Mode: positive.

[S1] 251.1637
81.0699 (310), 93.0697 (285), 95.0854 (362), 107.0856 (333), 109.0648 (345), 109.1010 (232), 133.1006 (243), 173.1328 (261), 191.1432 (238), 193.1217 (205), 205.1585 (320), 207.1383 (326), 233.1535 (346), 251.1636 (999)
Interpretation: Neutral losses: H2O to 233.1535, CH2O2 to 205.1585, C2H4O2 to 191.1432. Fragments with one fitting formula: 173.1328 C13H17+, 133.1006 C10H13+, 109.1010 C8H13+, 109.0648 C7H9O+, 107.0856 C8H11+, 95.0854 C7H11+, 93.0697 C7H9+, 81.0699 C6H9+. Retention 141 s.

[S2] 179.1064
55.0547 (385, C4H7+), 58.0656 (148), 80.0496 (999), 83.0492 (142, C5H7O+), 91.0539 (235, C7H7+), 101.0595 (493, C5H9O2+), 105.0698 (143, C8H9+), 119.0488 (238, C8H7O+), 119.0853 (274, C9H11+), 133.1007 (239, C10H13+), 137.0591 (57, C8H9O2+), 150.0907 (71), 161.0961 (66, C11H13O+), 179.1064 (931, C11H15O2+ precursor)
Interpretation: C11H15O2+; most likely C11H14O2 as [M+H]+. No structure assigned. (p = 0.71). Retention 141 s.

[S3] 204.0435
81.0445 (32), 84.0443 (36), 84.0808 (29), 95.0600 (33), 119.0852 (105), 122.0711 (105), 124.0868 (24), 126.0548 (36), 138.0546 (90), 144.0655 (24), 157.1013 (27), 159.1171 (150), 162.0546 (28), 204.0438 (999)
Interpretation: Ion formula probably C6H10N3O3S+. A better scan would help confirm this. Retention 142 s.

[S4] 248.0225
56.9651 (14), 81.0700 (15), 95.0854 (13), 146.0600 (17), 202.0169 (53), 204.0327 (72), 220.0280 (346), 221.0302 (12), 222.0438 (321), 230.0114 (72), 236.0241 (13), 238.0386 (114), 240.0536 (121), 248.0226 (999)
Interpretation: Probably not a sample metabolite as such: calcium adduct ion, CaC10H10NO4+. (p = 0.82). Retention 143 s.

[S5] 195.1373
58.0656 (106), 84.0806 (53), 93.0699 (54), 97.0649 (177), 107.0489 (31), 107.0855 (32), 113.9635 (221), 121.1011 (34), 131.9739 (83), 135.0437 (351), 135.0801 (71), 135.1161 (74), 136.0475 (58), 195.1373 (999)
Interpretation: Neutral losses: C2H4O2 to 135.1161. Fragments with one fitting formula: 135.1161 C10H15+, 135.0801 C9H11O+, 121.1011 C9H13+, 107.0855 C8H11+, 107.0489 C7H7O+, 97.0649 C6H9O+, 93.0699 C7H9+, 58.0656 C3H8N+. Retention 143 s.

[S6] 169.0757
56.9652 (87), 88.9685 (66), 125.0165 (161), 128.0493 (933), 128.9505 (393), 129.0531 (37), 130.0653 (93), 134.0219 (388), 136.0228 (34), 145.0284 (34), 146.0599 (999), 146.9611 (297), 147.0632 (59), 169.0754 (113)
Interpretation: Probably not a sample metabolite as such: calcium adduct ion, CaC5H13N4+. (p = 0.74). Retention 144 s.

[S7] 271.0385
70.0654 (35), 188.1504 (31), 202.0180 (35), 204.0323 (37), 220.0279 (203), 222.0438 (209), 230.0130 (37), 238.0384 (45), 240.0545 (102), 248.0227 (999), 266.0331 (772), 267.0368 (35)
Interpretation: Likely metal adduct ion. (p = 0.66). Retention 144 s.

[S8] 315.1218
70.0653 (77), 84.0807 (57), 123.0440 (999, C7H7O2+), 137.0594 (142, C8H9O2+), 149.0599 (153, C9H9O2+), 161.0598 (40, C10H9O2+), 173.0600 (39), 174.0674 (35), 175.0750 (88, C11H11O2+), 187.0751 (94, C12H11O2+), 264.0786 (66), 279.1014 (70, C18H15O3+), 285.1111 (66, C17H17O4+), 297.1111 (378, C18H17O4+)
Interpretation: C18H19O5+; most likely C18H18O5 as [M+H]+. No structure assigned. (p = 0.75). Retention 145 s.

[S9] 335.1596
51.9537 (21), 55.0548 (25, C4H7+), 70.0654 (43, C4H8N+), 84.0807 (45, C5H10N+), 86.0599 (31, C4H8NO+), 102.0147 (32), 192.0800 (27, C14H10N+), 225.8494 (28), 231.2187 (27), 235.1079 (387, C12H15N2O3+), 289.0631 (45), 335.1594 (999, C17H23N2O5+ precursor)
Interpretation: Ion formula probably C17H23N2O5+. (p = 0.60). Retention 146 s.

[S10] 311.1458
70.0654 (102, C4H8N+), 84.0809 (30, C5H10N+), 86.0966 (25, C5H12N+), 124.0391 (35, C6H6NO2+), 124.0755 (89, C7H10NO+), 170.0813 (29, C8H12NO3+), 211.1432 (84), 248.0212 (57), 251.0919 (30), 265.1778 (24), 266.0324 (28), 293.1349 (59, C12H17N6O3+), 293.1858 (21), 311.1466 (999, C12H19N6O4+ precursor)
Interpretation: Ion formula probably C12H19N6O4+. Another ion of the same compound would help confirm this. (p = 0.53). Retention 147 s.

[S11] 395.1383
84.0809 (110, C5H10N+), 86.0964 (60, C5H12N+), 94.0653 (99, C6H8N+), 99.0439 (465, C5H7O2+), 108.0440 (264, C6H6NO+), 110.0712 (87, C5H8N3+), 117.0544 (207, C5H9O3+), 124.0390 (184, C6H6NO2+), 124.0870 (306, C6H10N3+), 156.0112 (358, C6H6NO2S+), 166.0613 (193, C7H8N3O2+), 204.0439 (749), 272.0580 (88, C11H14NO5S+), 395.1359 (999, C17H23N4O5S+ precursor)
Interpretation: C17H23N4O5S+; most likely C17H22N4O5S as [M+H]+. No structure assigned. Likely class: Benzene and substituted derivatives. A better scan would help confirm this. (p = 0.89). Retention 147 s.

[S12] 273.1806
100.0756 (53, C5H10NO+), 114.0550 (107, C5H8NO2+), 142.0496 (56, C6H8NO3+), 160.0604 (91, C6H10NO4+), 182.1534 (48, C11H20NO+), 202.0609 (250), 210.1483 (58, C12H20NO2+), 211.1309 (27), 219.1488 (108, C13H19N2O+), 237.1591 (58, C13H21N2O2+), 246.0504 (194), 255.1129 (25), 255.1698 (157, C13H23N2O3+), 273.1805 (999, C13H25N2O4+ precursor)
Interpretation: Ion formula probably C13H25N2O4+. A better scan would help confirm this. (p = 0.88). Retention 147 s.

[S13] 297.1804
70.0654 (95, C4H8N+), 84.0808 (40, C5H10N+), 102.8506 (22), 104.0525 (39), 123.0443 (112, C7H7O2+), 182.8612 (21), 232.9282 (40), 295.1256 (22), 297.1804 (999, C15H25N2O4+ precursor)
Interpretation: C15H25N2O4+; most likely C15H24N2O4 as [M+H]+. No structure assigned. A better scan would help confirm this. (p = 0.78). Retention 147 s.

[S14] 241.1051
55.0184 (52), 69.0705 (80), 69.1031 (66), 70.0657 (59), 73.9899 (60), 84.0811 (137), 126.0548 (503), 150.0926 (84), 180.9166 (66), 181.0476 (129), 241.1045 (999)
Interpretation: Fragments with one fitting formula: 84.0811 C5H10N+, 70.0657 C4H8N+, 69.0705 C5H9+, 55.0184 C3H3O+. Commonly read as 84.0811 (lysine or pipecolate immonium), though other structures fit. Retention 148 s.

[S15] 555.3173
100.0756 (999, C5H10NO+), 155.1179 (186, C8H15N2O+), 171.1487 (137, C9H19N2O+), 225.0916 (30), 421.2105 (63, C25H29N2O4+), 537.3080 (222, C30H41N4O5+), 555.3168 (356, C30H43N4O6+ precursor)
Interpretation: Ion formula probably C30H43N4O6+. A better scan would help confirm this. (p = 0.69). Retention 149 s.

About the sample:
Organism: Mus musculus
Acquired on: Q Exactive
Study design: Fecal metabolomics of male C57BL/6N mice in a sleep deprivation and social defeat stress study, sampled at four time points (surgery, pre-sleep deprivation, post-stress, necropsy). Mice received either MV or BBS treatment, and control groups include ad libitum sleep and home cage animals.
Treatment: MV
Material: stool
Time: post stress
Latitude and longitude as deposited: 42.06 N, 87.67 W
Strain: C57BL/6N
Sleep: ad libitum
Method: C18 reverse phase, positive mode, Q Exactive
Extract: methanol-water (1:1)
Study: ONR Primary - Stool
Accession: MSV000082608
